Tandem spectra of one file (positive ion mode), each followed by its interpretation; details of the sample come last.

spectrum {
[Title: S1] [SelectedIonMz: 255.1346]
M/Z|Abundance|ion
175.123|10000|C11H15N2+ (CH4O4 lost)
148.111|7754|C10H14N+
176.122|4277|
86.095|2922|C5H12N+
98.062|2000|
121.081|1724|
120.080|1631|C8H10N+
141.072|1538|
149.119|1447|C10H15N+•
239.094|1384|
}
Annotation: [M+H]+ of C12H18N2O4; best candidate, uncertain: pyrraline, NC(CCCCn1c(C=O)ccc1CO)C(=O)O. This scan alone may not settle the call. (p = 0.62). RT 0.8 min.
Structure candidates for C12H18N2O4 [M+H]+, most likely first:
  pyrraline, NC(CCCCn1c(C=O)ccc1CO)C(=O)O, p=0.62
  other, p=0.38

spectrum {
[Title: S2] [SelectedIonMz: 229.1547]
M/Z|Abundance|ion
229.155|10000|C11H21N2O3+ (precursor)
116.071|6128|C5H10NO2+
86.096|4087|C5H12N+
211.107|773|
84.079|569|
183.149|561|C10H19N2O+ (CH2O2 lost)
129.100|554|
175.120|394|
117.074|371|
169.099|364|
}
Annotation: Ion C11H21N2O3+, likely [M+H]+ of C11H20N2O3; structure open. This scan alone may not settle the call. (p = 0.90). RT 0.8 min.

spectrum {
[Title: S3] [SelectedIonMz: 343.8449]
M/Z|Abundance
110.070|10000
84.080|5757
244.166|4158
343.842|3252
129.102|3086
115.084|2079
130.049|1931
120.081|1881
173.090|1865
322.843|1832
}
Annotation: Low-mass fragments fit 130.049 C5H8NO3+, 120.081 C8H10N+, 84.080 C5H10N+. No confident formula. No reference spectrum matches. RT 0.8 min.

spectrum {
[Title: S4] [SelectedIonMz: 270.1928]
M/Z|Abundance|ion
270.192|10000|C12H24N5O2+ (precursor)
211.145|2739|C11H19N2O2+ (CH5N3 lost)
183.148|1184|C10H19N2O+ (C2H5N3O lost)
253.165|655|C12H21N4O2+ (NH3 lost)
86.096|547|C5H12N+
166.124|426|
98.062|423|
184.153|423|
138.127|421|C9H16N+
212.147|267|
}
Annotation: [M+H]+ of C12H23N5O2; a weak lead is cyclo(L-Leu-Arg), CC(C)CC1NC(=O)C(CCCNC(=N)N)NC1=O or something close to it. (p = 0.51). RT 0.8 min.
Structure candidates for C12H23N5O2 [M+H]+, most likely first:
  cyclo(L-Leu-Arg), CC(C)CC1NC(=O)C(CCCNC(=N)N)NC1=O, p=0.44
  CCC(C)C1NC(=O)C(CCCNC(=N)N)NC1=O (in silico), p=0.07
  other, p=0.49

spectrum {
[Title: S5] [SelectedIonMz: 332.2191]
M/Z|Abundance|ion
86.097|10000|C5H12N+
185.165|8560|C10H21N2O+
213.159|6382|C11H21N2O2+
199.181|4233|C11H23N2O+
227.178|2791|
219.136|2639|
84.079|2454|
186.127|2056|C13H16N+
136.077|1932|
159.109|1656|
}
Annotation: Ion C15H30N3O5+, likely [M+H]+ of C15H29N3O5; structure open. This scan alone may not settle the call. (p = 0.91). RT 0.8 min.

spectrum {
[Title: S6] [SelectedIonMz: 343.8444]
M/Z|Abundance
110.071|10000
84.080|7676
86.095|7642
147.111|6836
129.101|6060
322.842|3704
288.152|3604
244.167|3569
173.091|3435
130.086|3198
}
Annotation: Low-mass fragments fit 86.095 C5H12N+, 84.080 C5H10N+. No confident formula. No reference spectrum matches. RT 0.8 min.

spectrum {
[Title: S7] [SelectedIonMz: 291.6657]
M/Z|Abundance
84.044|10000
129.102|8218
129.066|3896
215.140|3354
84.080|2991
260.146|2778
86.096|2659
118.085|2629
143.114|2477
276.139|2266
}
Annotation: Low-mass fragments fit 86.096 C5H12N+, 84.080 C5H10N+, 84.044 C4H6NO+. No confident formula. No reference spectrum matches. RT 0.8 min.

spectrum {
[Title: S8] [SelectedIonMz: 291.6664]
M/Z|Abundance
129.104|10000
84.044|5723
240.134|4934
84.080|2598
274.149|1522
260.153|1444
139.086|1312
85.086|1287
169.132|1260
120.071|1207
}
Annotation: Low-mass fragments fit 84.080 C5H10N+, 84.044 C4H6NO+. No confident formula. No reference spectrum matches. RT 0.8 min.

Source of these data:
Study organism: Homo sapiens
Mass spectrometer: maXis
Extract: SPE, 100% methanol elution
Strain: Lachnospiraceae sp. 2 1 58FAA
Setting: anaerobic
Method: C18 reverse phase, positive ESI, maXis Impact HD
Material: culture supernatant
Medium: reinforced clostridial medium
Title: HMP cultures full set
